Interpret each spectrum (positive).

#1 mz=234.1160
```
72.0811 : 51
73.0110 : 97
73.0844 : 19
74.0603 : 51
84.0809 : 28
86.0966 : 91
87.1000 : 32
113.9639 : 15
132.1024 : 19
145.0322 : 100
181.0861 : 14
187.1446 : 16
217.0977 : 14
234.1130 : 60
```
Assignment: Candidate ion formulas, none certain: C10H20NO3S+, score 0.82. If right, neutral C10H19NO3S, [M+H]+. Assuming C10H20NO3S+: main product ions: 145.0322 C6H9O2S+, 132.1024 C6H14NO2+, 86.0966 C5H12N+, 84.0809 C5H10N+, 74.0603 C3H8NO+, 73.0110 C3H5S+, 72.0811 C4H10N+. Observed at 0.8 min.

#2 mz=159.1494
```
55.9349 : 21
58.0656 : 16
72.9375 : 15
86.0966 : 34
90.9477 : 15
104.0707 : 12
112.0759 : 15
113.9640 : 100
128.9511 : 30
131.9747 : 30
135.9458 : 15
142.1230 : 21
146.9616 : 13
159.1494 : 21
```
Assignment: [M+H]+ of C8H18N2O, probably C3:0 Cadaverine, CCC(=O)NCCCCCN. Some main peaks are unassigned, so the spectrum may be mixed. Observed at 0.8 min.

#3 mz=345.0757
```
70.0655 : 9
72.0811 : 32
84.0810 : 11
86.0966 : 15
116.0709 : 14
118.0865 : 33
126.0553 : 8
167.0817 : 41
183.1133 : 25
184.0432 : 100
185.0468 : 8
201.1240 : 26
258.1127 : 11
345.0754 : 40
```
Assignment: Candidate ion formulas, none certain: C13H17N2O7S+, score 0.89. If right, neutral C13H16N2O7S, [M+H]+. Assuming C13H17N2O7S+: peaks explained: 184.0432 C8H10NO2S+, 183.1133 C9H15N2O2+, 167.0817 C8H11N2O2+, 126.0553 C6H8NO2+, 118.0865 C5H12NO2+, 116.0709 C5H10NO2+, 86.0966 C5H12N+, 84.0810 C5H10N+, 72.0811 C4H10N+, 70.0655 C4H8N+. Observed at 0.9 min.

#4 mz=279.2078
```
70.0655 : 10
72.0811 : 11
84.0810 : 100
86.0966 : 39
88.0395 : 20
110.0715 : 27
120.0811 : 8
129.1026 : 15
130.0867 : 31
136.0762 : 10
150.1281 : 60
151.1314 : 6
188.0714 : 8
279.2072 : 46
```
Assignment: Ion formula probably C16H27N2O2+. Observed at 1.0 min.
Peaks:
  m/z 70.0655 C4H8N+
  m/z 72.0811 C4H10N+
  m/z 84.0810 C5H10N+
  m/z 86.0966 C5H12N+
  m/z 88.0395 C3H6NO2+
  m/z 120.0811 C8H10N+
  m/z 129.1026 C6H13N2O+
  m/z 130.0867 C6H12NO2+
  m/z 136.0762 C8H10NO+
  m/z 150.1281 C10H16N+
  m/z 279.2072 C16H27N2O2+ (precursor)

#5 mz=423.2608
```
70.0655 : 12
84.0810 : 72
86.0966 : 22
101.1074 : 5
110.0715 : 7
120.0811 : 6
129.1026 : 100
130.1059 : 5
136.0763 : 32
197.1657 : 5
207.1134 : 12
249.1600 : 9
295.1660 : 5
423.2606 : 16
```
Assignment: Ion C21H35N4O5+, likely [M+H]+ of C21H34N4O5; structure open. Likely class: Polypeptides. Observed at 1.1 min.
Peaks:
  m/z 70.0655 C4H8N+
  m/z 84.0810 C5H10N+
  m/z 86.0966 C5H12N+
  m/z 101.1074 C5H13N2+
  m/z 110.0715 C5H8N3+
  m/z 120.0811 C8H10N+
  m/z 129.1026 C6H13N2O+
  m/z 136.0763 C8H10NO+
  m/z 197.1657 C11H21N2O+
  m/z 207.1134 C11H15N2O2+
  m/z 249.1600 C14H21N2O2+
  m/z 295.1660 C15H23N2O4+
  m/z 423.2606 C21H35N4O5+ (precursor)
Structure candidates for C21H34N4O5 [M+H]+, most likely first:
  30% Lys-Tyr-Leu, CC(C)CC(NC(=O)C(Cc1ccc(O)cc1)NC(=O)C(N)CCCCN)C(=O)O
  14% Lys-Tyr-Ile, CCC(C)C(NC(=O)C(Cc1ccc(O)cc1)NC(=O)C(N)CCCCN)C(=O)O
  56% other

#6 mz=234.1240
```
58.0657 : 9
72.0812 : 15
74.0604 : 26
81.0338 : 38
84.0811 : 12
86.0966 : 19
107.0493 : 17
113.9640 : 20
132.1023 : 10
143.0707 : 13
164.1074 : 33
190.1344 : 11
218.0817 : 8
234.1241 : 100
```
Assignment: Ion formula probably C12H16N3O2+. Observed at 1.1 min.
Peaks:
  m/z 58.0657 C3H8N+
  m/z 72.0812 C4H10N+
  m/z 74.0604 C3H8NO+
  m/z 81.0338 C5H5O+
  m/z 84.0811 C5H10N+
  m/z 86.0966 C5H12N+
  m/z 107.0493 C7H7O+
  m/z 164.1074 C10H14NO+
  m/z 190.1344 C11H16N3+
  m/z 234.1241 C12H16N3O2+ (precursor)

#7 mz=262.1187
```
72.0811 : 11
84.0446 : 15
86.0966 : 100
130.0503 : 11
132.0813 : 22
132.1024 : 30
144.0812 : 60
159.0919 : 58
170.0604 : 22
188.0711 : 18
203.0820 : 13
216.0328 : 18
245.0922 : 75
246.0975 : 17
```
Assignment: Likely Trp-gly, NC(Cc1c[nH]c2ccccc12)C(=O)NCC(=O)O or a close isomer (C13H15N3O3, [M+H]+). Observed at 1.2 min.
Peaks:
  m/z 72.0811 C4H10N+
  m/z 84.0446 C4H6NO+
  m/z 86.0966 C5H12N+
  m/z 130.0503 C5H8NO3+
  m/z 132.0813 C9H10N+
  m/z 144.0812 C10H10N+
  m/z 159.0919 C10H11N2+
  m/z 170.0604 C11H8NO+
  m/z 188.0711 C11H10NO2+
  m/z 203.0820 C11H11N2O2+
  m/z 245.0922 C13H13N2O3+
Structure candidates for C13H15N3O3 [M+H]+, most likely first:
  77% Trp-gly, NC(Cc1c[nH]c2ccccc12)C(=O)NCC(=O)O
  23% other

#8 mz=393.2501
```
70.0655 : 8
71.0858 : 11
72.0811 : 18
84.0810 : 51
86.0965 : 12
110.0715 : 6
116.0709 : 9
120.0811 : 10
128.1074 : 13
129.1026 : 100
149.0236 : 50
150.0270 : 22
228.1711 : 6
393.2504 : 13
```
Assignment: Likely Val-Lys-Phe, CC(C)C(N)C(=O)NC(CCCCN)C(=O)NC(Cc1ccccc1)C(=O)O or a close isomer (C20H32N4O4, [M+H]+). Observed at 1.2 min.
Peaks:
  m/z 70.0655 C4H8N+
  m/z 71.0858 C5H11+
  m/z 72.0811 C4H10N+
  m/z 84.0810 C5H10N+
  m/z 86.0965 C5H12N+
  m/z 110.0715 C5H8N3+
  m/z 116.0709 C5H10NO2+
  m/z 120.0811 C8H10N+
  m/z 128.1074 C7H14NO+
  m/z 129.1026 C6H13N2O+
  m/z 149.0236 C8H5O3+
  m/z 228.1711 C11H22N3O2+
  m/z 393.2504 C20H33N4O4+ (precursor)
Structure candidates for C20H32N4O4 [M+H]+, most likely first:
  72% Val-Lys-Phe, CC(C)C(N)C(=O)NC(CCCCN)C(=O)NC(Cc1ccccc1)C(=O)O
  28% other

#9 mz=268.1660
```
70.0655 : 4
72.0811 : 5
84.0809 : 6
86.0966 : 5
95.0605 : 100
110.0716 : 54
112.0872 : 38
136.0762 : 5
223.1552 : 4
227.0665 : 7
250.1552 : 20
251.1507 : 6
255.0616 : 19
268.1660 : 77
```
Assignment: Ion C13H22N3O3+, likely [M+H]+ of C13H21N3O3; structure open. This scan alone may not settle the call. Observed at 1.2 min.
Peaks:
  m/z 70.0655 C4H8N+
  m/z 72.0811 C4H10N+
  m/z 84.0809 C5H10N+
  m/z 86.0966 C5H12N+
  m/z 95.0605 C5H7N2+
  m/z 110.0716 C5H8N3+
  m/z 112.0872 C5H10N3+
  m/z 136.0762 C8H10NO+
  m/z 250.1552 C13H20N3O2+
  m/z 268.1660 C13H22N3O3+ (precursor)
Structure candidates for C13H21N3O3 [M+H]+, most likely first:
  11% O=C(O)CCCCCCC(=O)NCCc1cnc[nH]1 (in silico)
  6% 2-(heptanoylamino)-3-(1H-imidazol-5-yl)propanoic acid, CCCCCCC(=O)NC(Cc1cnc[nH]1)C(=O)O (in silico)
  4% His-C7:0, CCCCCCC(=O)NC(Cc1ncc[nH]1)C(=O)O
  79% other

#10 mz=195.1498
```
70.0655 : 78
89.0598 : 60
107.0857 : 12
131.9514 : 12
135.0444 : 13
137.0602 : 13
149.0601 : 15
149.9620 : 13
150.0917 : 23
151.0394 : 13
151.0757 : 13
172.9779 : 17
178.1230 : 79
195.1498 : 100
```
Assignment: Ion formula probably C11H19N2O+. The call may need more than this one scan. Observed at 1.3 min.

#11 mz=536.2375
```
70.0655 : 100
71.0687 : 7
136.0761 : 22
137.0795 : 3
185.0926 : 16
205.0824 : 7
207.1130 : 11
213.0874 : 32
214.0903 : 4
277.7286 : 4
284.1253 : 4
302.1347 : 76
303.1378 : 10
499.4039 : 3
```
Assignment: Small ions: 136.0761 C8H10NO+, 70.0655 C4H8N+. Observed at 1.3 min.

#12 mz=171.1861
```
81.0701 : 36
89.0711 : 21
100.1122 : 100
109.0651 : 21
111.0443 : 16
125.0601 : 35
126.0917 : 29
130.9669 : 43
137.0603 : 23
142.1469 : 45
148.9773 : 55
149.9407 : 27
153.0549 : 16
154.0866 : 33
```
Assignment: Ion C10H23N2+, likely [M+H]+ of C10H22N2; structure open. Some main peaks are unassigned, so the spectrum may be mixed. Observed at 1.4 min.

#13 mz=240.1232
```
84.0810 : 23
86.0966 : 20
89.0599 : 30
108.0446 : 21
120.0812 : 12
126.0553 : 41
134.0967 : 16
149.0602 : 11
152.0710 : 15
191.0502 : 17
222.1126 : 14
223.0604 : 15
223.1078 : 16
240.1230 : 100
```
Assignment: Ion C12H18NO4+, likely [M+H]+ of C12H17NO4; structure open. Observed at 1.5 min.
Peaks:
  m/z 84.0810 C5H10N+
  m/z 86.0966 C5H12N+
  m/z 89.0599 C4H9O2+
  m/z 108.0446 C6H6NO+
  m/z 120.0812 C8H10N+
  m/z 126.0553 C6H8NO2+
  m/z 134.0967 C9H12N+
  m/z 149.0602 C9H9O2+
  m/z 152.0710 C8H10NO2+
  m/z 222.1126 C12H16NO3+
  m/z 240.1230 C12H18NO4+ (precursor)

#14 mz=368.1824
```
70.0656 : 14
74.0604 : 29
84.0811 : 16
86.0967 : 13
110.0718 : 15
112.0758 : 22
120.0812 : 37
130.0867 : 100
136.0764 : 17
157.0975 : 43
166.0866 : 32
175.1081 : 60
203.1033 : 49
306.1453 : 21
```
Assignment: [M+H]+ of C17H25N3O6; a weak lead is Thr-Thr-Phe, CC(O)C(N)C(=O)NC(C(=O)NC(Cc1ccccc1)C(=O)O)C(C)O or something close to it. Observed at 1.7 min.
Peaks:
  m/z 70.0656 C4H8N+
  m/z 74.0604 C3H8NO+
  m/z 84.0811 C5H10N+
  m/z 86.0967 C5H12N+
  m/z 110.0718 C5H8N3+
  m/z 112.0758 C6H10NO+
  m/z 120.0812 C8H10N+
  m/z 130.0867 C6H12NO2+
  m/z 136.0764 C8H10NO+
  m/z 157.0975 C7H13N2O2+
  m/z 166.0866 C9H12NO2+
  m/z 175.1081 C7H15N2O3+
  m/z 203.1033 C8H15N2O4+
  m/z 306.1453 C15H20N3O4+
Structure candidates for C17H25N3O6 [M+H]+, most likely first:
  66% Thr-Thr-Phe, CC(O)C(N)C(=O)NC(C(=O)NC(Cc1ccccc1)C(=O)O)C(C)O
  34% other

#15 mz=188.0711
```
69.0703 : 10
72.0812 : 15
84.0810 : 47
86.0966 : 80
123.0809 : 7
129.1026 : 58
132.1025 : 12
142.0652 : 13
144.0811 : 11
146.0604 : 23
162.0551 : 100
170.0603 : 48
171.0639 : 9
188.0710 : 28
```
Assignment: Composition C11H10NO2+; not identified further. Observed at 1.9 min.

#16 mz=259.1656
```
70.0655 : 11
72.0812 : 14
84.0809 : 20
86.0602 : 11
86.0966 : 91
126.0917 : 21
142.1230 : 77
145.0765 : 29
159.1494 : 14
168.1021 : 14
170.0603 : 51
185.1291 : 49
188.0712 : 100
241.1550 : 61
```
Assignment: Ion formula probably C12H23N2O4+. Observed at 1.9 min.
Peaks:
  m/z 70.0655 C4H8N+
  m/z 72.0812 C4H10N+
  m/z 84.0809 C5H10N+
  m/z 86.0602 C4H8NO+
  m/z 86.0966 C5H12N+
  m/z 126.0917 C7H12NO+
  m/z 142.1230 C8H16NO+
  m/z 145.0765 C9H9N2+
  m/z 159.1494 C8H19N2O+
  m/z 168.1021 C9H14NO2+
  m/z 185.1291 C9H17N2O2+
  m/z 241.1550 C12H21N2O3+

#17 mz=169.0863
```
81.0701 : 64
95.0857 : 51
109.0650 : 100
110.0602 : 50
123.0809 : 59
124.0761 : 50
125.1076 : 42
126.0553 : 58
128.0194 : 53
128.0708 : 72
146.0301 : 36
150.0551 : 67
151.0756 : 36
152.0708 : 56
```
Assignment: Neutral losses: H2O to 151.0756, CH2O2 to 123.0809, C2H4O2 to 109.0650, C2H2O3 to 95.0857. Small ions: 128.0708 C6H10NO2+, 126.0553 C6H8NO2+, 124.0761 C7H10NO+, 123.0809 C8H11O+, 110.0602 C6H8NO+, 109.0650 C7H9O+, 95.0857 C7H11+, 81.0701 C6H9+. Observed at 1.9 min.

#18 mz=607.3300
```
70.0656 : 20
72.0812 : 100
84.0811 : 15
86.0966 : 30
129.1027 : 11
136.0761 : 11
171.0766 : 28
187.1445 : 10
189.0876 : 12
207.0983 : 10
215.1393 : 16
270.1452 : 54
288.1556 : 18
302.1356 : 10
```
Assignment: Ion C25H47N6O11+, likely [M+H]+ of C25H46N6O11; structure open. Observed at 2.0 min.
Peaks:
  m/z 70.0656 C4H8N+
  m/z 72.0812 C4H10N+
  m/z 84.0811 C5H10N+
  m/z 86.0966 C5H12N+
  m/z 129.1027 C6H13N2O+
  m/z 136.0761 C8H10NO+
  m/z 171.0766 C7H11N2O3+
  m/z 187.1445 C9H19N2O2+
  m/z 189.0876 C7H13N2O4+
  m/z 207.0983 C7H15N2O5+
  m/z 215.1393 C10H19N2O3+
  m/z 270.1452 C12H20N3O4+
  m/z 288.1556 C12H22N3O5+
  m/z 302.1356 C12H20N3O6+

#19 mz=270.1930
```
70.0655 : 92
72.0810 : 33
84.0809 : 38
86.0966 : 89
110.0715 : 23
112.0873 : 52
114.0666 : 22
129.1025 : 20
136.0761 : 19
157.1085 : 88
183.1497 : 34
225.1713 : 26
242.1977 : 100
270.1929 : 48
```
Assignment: [M+H-H2O]+ of C12H25N5O3; a weak lead is CCC(C)C(NC(=O)C(N)CCCN=C(N)N)C(=O)O or something close to it. Likely class: Carboxylic acids and derivatives. Observed at 2.0 min.
Peaks:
  m/z 70.0655 C4H8N+
  m/z 72.0810 C4H10N+
  m/z 84.0809 C5H10N+
  m/z 86.0966 C5H12N+
  m/z 110.0715 C5H8N3+
  m/z 112.0873 C5H10N3+
  m/z 114.0666 C4H8N3O+
  m/z 129.1025 C6H13N2O+
  m/z 136.0761 C8H10NO+
  m/z 157.1085 C6H13N4O+
  m/z 183.1497 C10H19N2O+
  m/z 225.1713 C11H21N4O+
  m/z 242.1977 C11H24N5O+
  m/z 270.1929 C12H24N5O2+ (precursor)

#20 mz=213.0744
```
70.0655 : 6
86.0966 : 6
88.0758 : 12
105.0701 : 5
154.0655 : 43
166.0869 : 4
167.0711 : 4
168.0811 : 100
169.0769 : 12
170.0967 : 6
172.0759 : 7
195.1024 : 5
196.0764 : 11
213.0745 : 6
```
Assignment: Small ions: 105.0701 C8H9+, 70.0655 C4H8N+. Observed at 2.0 min.

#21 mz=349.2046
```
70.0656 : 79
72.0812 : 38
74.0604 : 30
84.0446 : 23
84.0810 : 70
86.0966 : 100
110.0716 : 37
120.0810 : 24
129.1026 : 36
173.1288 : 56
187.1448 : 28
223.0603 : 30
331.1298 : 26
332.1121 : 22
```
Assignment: Small ions: 129.1026 C6H13N2O+, 120.0810 C8H10N+, 110.0716 C5H8N3+, 86.0966 C5H12N+, 84.0810 C5H10N+, 84.0446 C4H6NO+, 74.0604 C3H8NO+, 72.0812 C4H10N+, 70.0656 C4H8N+. Observed at 2.1 min.

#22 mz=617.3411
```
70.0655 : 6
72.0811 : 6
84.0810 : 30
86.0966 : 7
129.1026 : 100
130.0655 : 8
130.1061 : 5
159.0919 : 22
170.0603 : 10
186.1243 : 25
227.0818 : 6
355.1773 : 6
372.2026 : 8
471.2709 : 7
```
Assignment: Ion formula probably C29H45N8O7+. Observed at 2.1 min.
Peaks:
  m/z 70.0655 C4H8N+
  m/z 72.0811 C4H10N+
  m/z 84.0810 C5H10N+
  m/z 86.0966 C5H12N+
  m/z 129.1026 C6H13N2O+
  m/z 130.0655 C9H8N+
  m/z 159.0919 C10H11N2+
  m/z 170.0603 C11H8NO+
  m/z 186.1243 C8H16N3O2+
  m/z 227.0818 C13H11N2O2+
  m/z 471.2709 C24H35N6O4+

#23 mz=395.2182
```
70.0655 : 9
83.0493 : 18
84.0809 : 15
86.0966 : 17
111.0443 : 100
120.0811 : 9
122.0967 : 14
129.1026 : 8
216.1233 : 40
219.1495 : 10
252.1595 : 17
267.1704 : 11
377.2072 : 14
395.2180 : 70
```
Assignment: Ion C20H31N2O6+, likely [M+H]+ of C20H30N2O6; structure open. Observed at 2.1 min.
Peaks:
  m/z 70.0655 C4H8N+
  m/z 83.0493 C5H7O+
  m/z 84.0809 C5H10N+
  m/z 86.0966 C5H12N+
  m/z 111.0443 C6H7O2+
  m/z 120.0811 C8H10N+
  m/z 122.0967 C8H12N+
  m/z 129.1026 C6H13N2O+
  m/z 216.1233 C10H18NO4+
  m/z 219.1495 C13H19N2O+
  m/z 252.1595 C14H22NO3+
  m/z 267.1704 C14H23N2O3+
  m/z 377.2072 C20H29N2O5+
  m/z 395.2180 C20H31N2O6+ (precursor)

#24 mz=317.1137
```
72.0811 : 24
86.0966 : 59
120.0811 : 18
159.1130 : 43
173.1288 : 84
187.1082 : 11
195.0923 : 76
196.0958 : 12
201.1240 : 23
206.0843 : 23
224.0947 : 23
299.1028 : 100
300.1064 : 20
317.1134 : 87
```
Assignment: Ion formula probably C16H17N2O5+. Observed at 2.1 min.

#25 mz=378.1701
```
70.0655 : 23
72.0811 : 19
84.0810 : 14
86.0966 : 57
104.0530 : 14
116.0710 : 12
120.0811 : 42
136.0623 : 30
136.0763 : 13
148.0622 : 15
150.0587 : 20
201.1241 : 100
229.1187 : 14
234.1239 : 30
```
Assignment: Small ions: 148.0622 C6H6N5+, 136.0763 C8H10NO+, 136.0623 C5H6N5+, 120.0811 C8H10N+, 116.0710 C5H10NO2+, 86.0966 C5H12N+, 84.0810 C5H10N+, 72.0811 C4H10N+, 70.0655 C4H8N+. Candidate ion formulas, none certain: C15H28N3O6S+, score 0.13. Observed at 2.3 min.

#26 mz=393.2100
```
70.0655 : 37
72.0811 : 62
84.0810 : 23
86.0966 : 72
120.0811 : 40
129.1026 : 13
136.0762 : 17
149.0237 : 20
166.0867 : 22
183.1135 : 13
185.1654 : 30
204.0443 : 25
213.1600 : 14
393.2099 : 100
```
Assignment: Small ions: 136.0762 C8H10NO+, 129.1026 C6H13N2O+, 120.0811 C8H10N+, 86.0966 C5H12N+, 84.0810 C5H10N+, 72.0811 C4H10N+, 70.0655 C4H8N+. Candidate ion formulas, none certain: C14H29N6O7+, score 0.31. Observed at 2.4 min.

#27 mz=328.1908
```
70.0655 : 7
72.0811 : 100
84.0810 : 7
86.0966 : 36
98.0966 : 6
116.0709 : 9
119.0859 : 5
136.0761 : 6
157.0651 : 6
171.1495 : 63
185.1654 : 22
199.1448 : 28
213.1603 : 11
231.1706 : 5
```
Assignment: Ion formula probably C20H26NO3+. Observed at 2.4 min.
Peaks:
  m/z 70.0655 C4H8N+
  m/z 72.0811 C4H10N+
  m/z 84.0810 C5H10N+
  m/z 86.0966 C5H12N+
  m/z 98.0966 C6H12N+
  m/z 116.0709 C5H10NO2+
  m/z 119.0859 C9H11+
  m/z 136.0761 C8H10NO+
  m/z 157.0651 C11H9O+

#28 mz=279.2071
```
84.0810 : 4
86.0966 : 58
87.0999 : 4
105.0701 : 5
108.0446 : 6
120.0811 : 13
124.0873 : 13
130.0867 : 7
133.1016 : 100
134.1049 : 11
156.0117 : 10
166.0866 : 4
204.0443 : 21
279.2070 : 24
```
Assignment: Ion formula probably C16H27N2O2+. Observed at 2.4 min.
Peaks:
  m/z 86.0966 C5H12N+
  m/z 105.0701 C8H9+
  m/z 108.0446 C6H6NO+
  m/z 120.0811 C8H10N+
  m/z 130.0867 C6H12NO2+
  m/z 133.1016 C10H13+
  m/z 279.2070 C16H27N2O2+ (precursor)

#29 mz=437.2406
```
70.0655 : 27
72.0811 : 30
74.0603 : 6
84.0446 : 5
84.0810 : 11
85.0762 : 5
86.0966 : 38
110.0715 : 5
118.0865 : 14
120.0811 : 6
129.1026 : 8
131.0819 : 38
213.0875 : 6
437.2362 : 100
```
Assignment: Small ions: 131.0819 C5H11N2O2+, 129.1026 C6H13N2O+, 120.0811 C8H10N+, 118.0865 C5H12NO2+, 110.0715 C5H8N3+, 86.0966 C5H12N+, 85.0762 C4H9N2+, 84.0810 C5H10N+, 84.0446 C4H6NO+, 74.0603 C3H8NO+, 72.0811 C4H10N+, 70.0655 C4H8N+. Candidate ion formulas, none certain: C21H33N4O6+, score 0.10. Observed at 2.5 min.

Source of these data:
Source: Homo sapiens
MS platform: Q Exactive
Preparation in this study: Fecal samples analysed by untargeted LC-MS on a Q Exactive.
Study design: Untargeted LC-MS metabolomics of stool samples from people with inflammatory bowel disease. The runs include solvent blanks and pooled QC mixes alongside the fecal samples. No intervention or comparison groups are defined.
Material: feces
Clinical group: inflammatory bowel disease
Dataset: IBD Stool Samples Metabolomics
